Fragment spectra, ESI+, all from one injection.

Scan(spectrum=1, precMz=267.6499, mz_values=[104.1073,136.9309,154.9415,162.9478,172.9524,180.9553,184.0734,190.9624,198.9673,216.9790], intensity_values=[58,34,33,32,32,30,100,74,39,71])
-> Reads as inorganic or metal-containing ion. A better scan would help confirm this. Elutes at 7.1 min.

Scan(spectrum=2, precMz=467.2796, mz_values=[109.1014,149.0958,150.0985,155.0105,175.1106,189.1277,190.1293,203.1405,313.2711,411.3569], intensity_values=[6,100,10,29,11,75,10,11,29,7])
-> Tentative composition C22H44O8P+. Another ion of the same compound would help confirm this. Elutes at 7.1 min.
Annotated peaks: 109.1014 = C8H13+ | 149.0958 = C10H13O+ | 155.0105 = C3H8O5P+ | 189.1277 = C13H17O+

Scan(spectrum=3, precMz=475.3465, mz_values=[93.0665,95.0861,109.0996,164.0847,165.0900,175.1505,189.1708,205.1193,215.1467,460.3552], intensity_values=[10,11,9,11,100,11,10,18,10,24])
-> Tentative composition C29H47O5+. A better scan would help confirm this. Elutes at 7.3 min.

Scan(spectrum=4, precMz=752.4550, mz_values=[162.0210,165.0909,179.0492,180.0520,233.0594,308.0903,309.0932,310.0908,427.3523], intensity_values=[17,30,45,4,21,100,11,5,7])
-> C39H66N3O9S+; most likely C39H65N3O9S as [M+H]+. No structure assigned. Elutes at 7.3 min.
Annotated peaks: 165.0909 = C10H13O2+ | 427.3523 = C24H47N2O4+

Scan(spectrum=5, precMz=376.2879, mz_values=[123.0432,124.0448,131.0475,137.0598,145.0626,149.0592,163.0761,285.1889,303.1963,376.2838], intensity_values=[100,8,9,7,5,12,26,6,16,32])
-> Tentative composition C23H38NO3+. A better scan would help confirm this. Elutes at 7.3 min.
Annotated peaks: 123.0432 = C7H7O2+ | 137.0598 = C8H9O2+ | 149.0592 = C9H9O2+ | 163.0761 = C10H11O2+ | 303.1963 = C19H27O3+ loss of C4H11N | 376.2838 = C23H38NO3+ precursor

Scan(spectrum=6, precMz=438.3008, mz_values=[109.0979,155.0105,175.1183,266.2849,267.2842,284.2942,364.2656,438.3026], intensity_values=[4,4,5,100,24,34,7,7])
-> Tentatively the lipid LPE O-16:1 (C21H44NO6P, [M+H]+). A better scan would help confirm this. Elutes at 7.3 min.
Annotated peaks: 155.0105 = C3H8O5P+ | 266.2849 = C18H36N+ loss of C3H9O6P | 284.2942 = C18H38NO+ loss of C3H7O5P | 438.3026 = C21H45NO6P+ precursor

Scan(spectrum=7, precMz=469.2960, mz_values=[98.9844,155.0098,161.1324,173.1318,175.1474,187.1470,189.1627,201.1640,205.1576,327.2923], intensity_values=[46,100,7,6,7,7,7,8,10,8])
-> Tentatively the lipid LPG O-16:1 (C22H45O8P, [M+H]+). Elutes at 7.4 min.
Annotated peaks: 98.9844 = H4O4P+ | 155.0098 = C3H8O5P+ | 161.1324 = C12H17+ | 173.1318 = C13H17+ | 175.1474 = C13H19+ | 201.1640 = C15H21+

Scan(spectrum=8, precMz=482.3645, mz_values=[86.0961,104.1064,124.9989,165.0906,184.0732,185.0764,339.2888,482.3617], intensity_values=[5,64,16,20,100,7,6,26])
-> Tentatively the lipid LPC O-16:0 (C24H52NO6P, [M+H]+). Elutes at 7.4 min.
Annotated peaks: 86.0961 = C5H12N+ | 104.1064 = C5H14NO+ | 124.9989 = C2H6O4P+ | 165.0906 = C10H13O2+ | 184.0732 = C5H15NO4P+ | 339.2888 = C21H39O3+ loss of C3H14NO3P | 482.3617 = C24H53NO6P+ precursor

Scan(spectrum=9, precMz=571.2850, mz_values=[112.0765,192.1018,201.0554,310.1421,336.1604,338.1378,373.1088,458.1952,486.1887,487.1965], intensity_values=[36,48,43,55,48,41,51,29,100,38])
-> The ion is C34H39N2O6+. Class: Benzodioxoles. Elutes at 7.5 min.
Annotated peaks: 112.0765 = C6H10NO+ | 192.1018 = C11H14NO2+ | 201.0554 = C12H9O3+ | 310.1421 = C16H22O6+• | 336.1604 = C21H22NO3+ | 338.1378 = C20H20NO4+ | 373.1088 = C23H17O5+ loss of C11H22N2O | 458.1952 = C28H28NO5+ loss of C6H11NO | 487.1965 = C29H29NO6+•

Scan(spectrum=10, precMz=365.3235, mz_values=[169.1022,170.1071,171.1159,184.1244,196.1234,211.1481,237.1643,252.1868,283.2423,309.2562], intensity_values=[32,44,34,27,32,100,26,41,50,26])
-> Tentative composition C27H41+. Elutes at 7.5 min.
Annotated peaks: 169.1022 = C13H13+ loss of C14H28 | 171.1159 = C13H15+ loss of C14H26 | 184.1244 = C14H16+• | 211.1481 = C16H19+ loss of C11H22 | 237.1643 = C18H21+ loss of C9H20 | 252.1868 = C19H24+• | 283.2423 = C21H31+ loss of C6H10 | 309.2562 = C23H33+ loss of C4H8
Possible structures (probability): Cc1cc2c(c3c1C(C(C)CCCC(C)C)CC3)CCC1CC(O)CCC21C as [M+H-H2O]+, p=9% | Cc1c2c(cc3c1CCC1(C)C3CCC1C(C)CCCC(C)C)C=CCC2 as [M+H]+, p=5% | not listed, p=86%

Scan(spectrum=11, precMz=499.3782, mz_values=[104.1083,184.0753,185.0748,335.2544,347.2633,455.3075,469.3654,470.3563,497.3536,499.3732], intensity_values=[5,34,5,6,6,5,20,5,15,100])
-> Mass differences fit CH2O to 469.3654. No formula scored well. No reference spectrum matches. Elutes at 7.5 min.

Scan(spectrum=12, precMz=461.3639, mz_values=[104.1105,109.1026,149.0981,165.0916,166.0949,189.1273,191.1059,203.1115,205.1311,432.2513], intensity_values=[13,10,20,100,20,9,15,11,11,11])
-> C29H49O4+; most likely C29H48O4 as [M+H]+. No structure assigned. A better scan would help confirm this. Elutes at 7.6 min.
Annotated peaks: 165.0916 = C10H13O2+ | 189.1273 = C13H17O+ | 191.1059 = C12H15O2+
Possible structures for C29H48O4 [M+H]+ (probability): 13'-carboxy-alpha-tocopherol, Cc1c(C)c2c(c(C)c1O)CCC(C)(CCCC(C)CCCC(C)CCCC(C)C(=O)O)O2, p=30% | not listed, p=70%

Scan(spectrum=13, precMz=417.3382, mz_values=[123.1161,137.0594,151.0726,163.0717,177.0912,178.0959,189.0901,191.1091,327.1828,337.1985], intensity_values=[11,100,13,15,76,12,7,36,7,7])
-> C27H45O3+; most likely C27H44O3 as [M+H]+. No structure assigned. Elutes at 7.6 min.
Annotated peaks: 123.1161 = C9H15+ | 137.0594 = C8H9O2+ | 177.0912 = C11H13O2+ | 189.0901 = C12H13O2+

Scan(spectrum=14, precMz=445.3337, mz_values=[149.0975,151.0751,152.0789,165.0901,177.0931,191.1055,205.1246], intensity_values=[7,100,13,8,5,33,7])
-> Tentative composition C28H45O4+. A better scan would help confirm this. Elutes at 7.7 min.
Annotated peaks: 151.0751 = C9H11O2+ | 165.0901 = C10H13O2+

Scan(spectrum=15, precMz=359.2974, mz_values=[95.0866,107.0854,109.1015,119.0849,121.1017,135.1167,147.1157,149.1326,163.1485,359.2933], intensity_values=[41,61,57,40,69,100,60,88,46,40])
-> Tentatively Lithocholic acid, CC(CCC(=O)O)C1CCC2C3CCC4CC(O)CCC4(C)C3CCC12C or a related isomer (C24H40O3, [M+H-H2O]+). Class: Steroids and steroid derivatives. Elutes at 7.8 min.
Annotated peaks: 107.0854 = C8H11+ | 109.1015 = C8H13+ | 119.0849 = C9H11+ | 121.1017 = C9H13+ | 135.1167 = C10H15+ | 149.1326 = C11H17+ | 163.1485 = C12H19+ loss of C12H20O2 | 359.2933 = C24H39O2+ precursor
Possible structures for C24H40O3 [M+H-H2O]+ (probability): Lithocholic acid, CC(CCC(=O)O)C1CCC2C3CCC4CC(O)CCC4(C)C3CCC12C, p=47% | CC(CCC(=O)O)C1CCC2C3CCC4CCCC(O)C4(C)C3CCC12C, p=4% | CC(CCC1CCC2C3CCC4CC(O)CCC4(C)C3CCC12C)C(=O)O, p=3% | not listed, p=46%

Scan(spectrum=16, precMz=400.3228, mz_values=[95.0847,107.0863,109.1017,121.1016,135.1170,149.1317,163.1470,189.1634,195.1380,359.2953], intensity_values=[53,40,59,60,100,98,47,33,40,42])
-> The ion is C26H42NO2+. Class: Steroids and steroid derivatives. A better scan would help confirm this. Elutes at 7.8 min.
Annotated peaks: 95.0847 = C7H11+ | 107.0863 = C8H11+ | 109.1017 = C8H13+ | 121.1016 = C9H13+ | 135.1170 = C10H15+ | 149.1317 = C11H17+ | 189.1634 = C14H21+ | 195.1380 = C12H19O2+ | 359.2953 = C24H39O2+ loss of C2H3N

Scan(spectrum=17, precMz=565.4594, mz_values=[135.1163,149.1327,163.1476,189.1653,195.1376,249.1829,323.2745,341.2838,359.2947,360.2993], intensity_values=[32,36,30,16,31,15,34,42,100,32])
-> By mass alone: 163.1476 C12H19+, 149.1327 C11H17+, 135.1163 C10H15+. No formula scored well. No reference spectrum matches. Elutes at 7.8 min.

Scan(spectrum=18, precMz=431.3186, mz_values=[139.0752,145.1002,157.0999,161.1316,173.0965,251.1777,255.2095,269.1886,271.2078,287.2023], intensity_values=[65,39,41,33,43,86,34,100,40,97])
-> The ion is C27H43O4+. A better scan would help confirm this. Elutes at 8.0 min.

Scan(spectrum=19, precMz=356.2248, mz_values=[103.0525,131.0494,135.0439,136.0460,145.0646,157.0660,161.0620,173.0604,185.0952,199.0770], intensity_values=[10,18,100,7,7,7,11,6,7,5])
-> The ion is C22H30NO3+. Class: Benzodioxoles. A better scan would help confirm this. Elutes at 8.0 min.
Annotated peaks: 131.0494 = C9H7O+ | 135.0439 = C8H7O2+ | 145.0646 = C10H9O+ | 173.0604 = C11H9O2+ loss of C11H21NO | 185.0952 = C13H13O+ loss of C9H17NO2

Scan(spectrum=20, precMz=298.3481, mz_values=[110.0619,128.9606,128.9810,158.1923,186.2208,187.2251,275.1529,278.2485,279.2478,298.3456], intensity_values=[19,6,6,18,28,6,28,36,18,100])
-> Tentative composition C20H44N+. A better scan would help confirm this. Elutes at 8.0 min.

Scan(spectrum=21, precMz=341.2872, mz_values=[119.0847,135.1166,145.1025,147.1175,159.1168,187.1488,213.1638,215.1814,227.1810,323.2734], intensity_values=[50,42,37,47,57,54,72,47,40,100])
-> C24H37O+; most likely C24H40O3 as [M+H-2H2O]+. No structure assigned. Class: Steroids and steroid derivatives. Elutes at 8.1 min.
Annotated peaks: 119.0847 = C9H11+ | 135.1166 = C10H15+ | 147.1175 = C11H15+ loss of C13H22O | 159.1168 = C12H15+ loss of C12H22O | 187.1488 = C14H19+ loss of C10H18O | 213.1638 = C16H21+ loss of C8H16O | 323.2734 = C24H35+ loss of H2O
Possible structures (probability): CC(CCC=O)C1CCC2C3C(O)CC4CCCCC4(C)C3CC(O)C12C as [M+H-2H2O]+, p=6% | CC(CCC=O)C1CCC2C3CCC4CC(=O)CCC4(C)C3CCC12C as [M+H-H2O]+, p=5% | Lithocholic acid, CC(CCC(=O)O)C1CCC2C3CCC4CC(O)CCC4(C)C3CCC12C as [M+H-2H2O]+, p=4% | CC(CCC=O)C1CCC2C3CC(O)C4CC(O)CCC4(C)C3CCC12C as [M+H-2H2O]+, p=3% | not listed, p=82%

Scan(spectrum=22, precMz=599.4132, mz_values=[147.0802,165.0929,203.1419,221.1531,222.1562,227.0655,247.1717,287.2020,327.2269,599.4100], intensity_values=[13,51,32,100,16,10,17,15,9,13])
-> No formula scored well. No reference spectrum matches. Elutes at 8.2 min.

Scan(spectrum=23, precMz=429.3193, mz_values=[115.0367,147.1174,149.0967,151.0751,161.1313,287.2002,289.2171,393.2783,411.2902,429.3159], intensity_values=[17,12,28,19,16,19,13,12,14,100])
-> By mass alone: 149.0967 C10H13O+, 147.1174 C11H15+. No formula scored well. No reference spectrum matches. Elutes at 8.2 min.

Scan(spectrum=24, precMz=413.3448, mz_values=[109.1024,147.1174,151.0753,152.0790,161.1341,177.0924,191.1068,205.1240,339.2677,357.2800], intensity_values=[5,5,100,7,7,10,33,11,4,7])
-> Tentatively CC(C)=CCCC(C)CCCC(C)=CCCC1(C)CCc2cc(O)c(C)c(C)c2O1 or a related isomer (C28H44O2, [M+H]+). Class: Prenol lipids. A better scan would help confirm this. Elutes at 8.3 min.
Annotated peaks: 147.1174 = C11H15+ | 151.0753 = C9H11O2+ | 191.1068 = C12H15O2+ | 339.2677 = C24H35O+ loss of C4H10O | 357.2800 = C24H37O2+ loss of C4H8
Possible structures for C28H44O2 [M+H]+ (probability): CC(C)=CCCC(C)CCCC(C)=CCCC1(C)CCc2cc(O)c(C)c(C)c2O1, p=28% | CC(=CCCC1(C)CCc2c(C)c(O)cc(C)c2O1)CCC=C(C)CCCC(C)C, p=16% | C=CC(C(C)CCC=C(C)CCCC(C)C)C1(C)CCc2c(C)c(O)cc(C)c2O1, p=3% | not listed, p=53%

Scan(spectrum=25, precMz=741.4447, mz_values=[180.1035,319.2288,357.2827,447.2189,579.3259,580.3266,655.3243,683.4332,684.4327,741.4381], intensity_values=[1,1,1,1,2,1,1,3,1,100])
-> Tentative composition C37H66NaO13+. Another ion of the same compound would help confirm this. Elutes at 8.4 min.

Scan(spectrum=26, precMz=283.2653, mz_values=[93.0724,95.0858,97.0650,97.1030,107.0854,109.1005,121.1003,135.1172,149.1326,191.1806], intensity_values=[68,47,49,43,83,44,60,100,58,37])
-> C18H35O2+; most likely C18H34O2 as [M+H]+. No structure assigned. Class: Fatty Acyls. Elutes at 8.6 min.
Annotated peaks: 95.0858 = C7H11+ loss of C11H24O2 | 97.0650 = C6H9O+ loss of C12H26O | 107.0854 = C8H11+ loss of C10H24O2 | 109.1005 = C8H13+ loss of C10H22O2 | 121.1003 = C9H13+ loss of C9H22O2 | 135.1172 = C10H15+ loss of C8H20O2 | 149.1326 = C11H17+ loss of C7H18O2

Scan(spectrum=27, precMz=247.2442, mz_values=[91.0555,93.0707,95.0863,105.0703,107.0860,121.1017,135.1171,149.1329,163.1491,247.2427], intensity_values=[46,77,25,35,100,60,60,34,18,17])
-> The ion is C18H31+. A better scan would help confirm this. Elutes at 8.6 min.
Annotated peaks: 93.0707 = C7H9+ loss of C11H22 | 95.0863 = C7H11+ loss of C11H20 | 105.0703 = C8H9+ loss of C10H22 | 107.0860 = C8H11+ loss of C10H20 | 121.1017 = C9H13+ loss of C9H18 | 135.1171 = C10H15+ loss of C8H16 | 149.1329 = C11H17+ loss of C7H14 | 163.1491 = C12H19+ loss of C6H12 | 247.2427 = C18H31+ precursor

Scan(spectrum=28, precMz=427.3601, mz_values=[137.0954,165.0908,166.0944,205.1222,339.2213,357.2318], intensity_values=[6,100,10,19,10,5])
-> C29H47O2+; most likely C29H46O2 as [M+H]+. No structure assigned. Class: Prenol lipids. Elutes at 8.7 min.
Annotated peaks: 137.0954 = C9H13O+ | 165.0908 = C10H13O2+ | 205.1222 = C13H17O2+
Possible structures for C29H46O2 [M+H]+ (probability): CC(C)=CCCC(C)=CCCC(C)CCCC1(C)CCc2c(C)c(O)c(C)c(C)c2O1, p=30% | CC(C)=CCCC(C)=CCCC(C)=CCCC(C)CCc1c(C)c(O)c(C)c(C)c1O, p=8% | not listed, p=62%

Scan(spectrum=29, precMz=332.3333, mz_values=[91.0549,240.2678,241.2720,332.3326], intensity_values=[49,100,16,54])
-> Tentatively Benzyl-dimethyl-tetradecylammonium, CCCCCCCCCCCCCC[N+](C)(C)Cc1ccccc1 or a related isomer (C23H42N, [M]+). A better scan would help confirm this. Elutes at 8.7 min.
Annotated peaks: 91.0549 = C7H7+ | 240.2678 = C16H34N+ loss of C7H8 | 332.3326 = C23H42N+ precursor
Possible structures for C23H42N [M]+ (probability): Benzyl-dimethyl-tetradecylammonium, CCCCCCCCCCCCCC[N+](C)(C)Cc1ccccc1, p=26% | not listed, p=74%

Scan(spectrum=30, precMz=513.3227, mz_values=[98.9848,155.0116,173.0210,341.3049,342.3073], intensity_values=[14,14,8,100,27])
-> Tentatively the lipid LPG 18:0 (C24H49O9P, [M+H]+). A better scan would help confirm this. Elutes at 8.7 min.
Annotated peaks: 98.9848 = H4O4P+ | 173.0210 = C3H10O6P+ | 341.3049 = C21H41O3+ loss of C3H9O6P

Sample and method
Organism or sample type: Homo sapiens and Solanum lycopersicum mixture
Acquired on: maXis
Study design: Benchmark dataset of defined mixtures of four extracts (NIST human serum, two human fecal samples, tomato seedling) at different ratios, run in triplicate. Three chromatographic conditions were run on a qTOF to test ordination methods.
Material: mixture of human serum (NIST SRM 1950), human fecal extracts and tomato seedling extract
Serum percent: 25
Extract: 70/30 methanol/water, SPE Oasis HLB
Data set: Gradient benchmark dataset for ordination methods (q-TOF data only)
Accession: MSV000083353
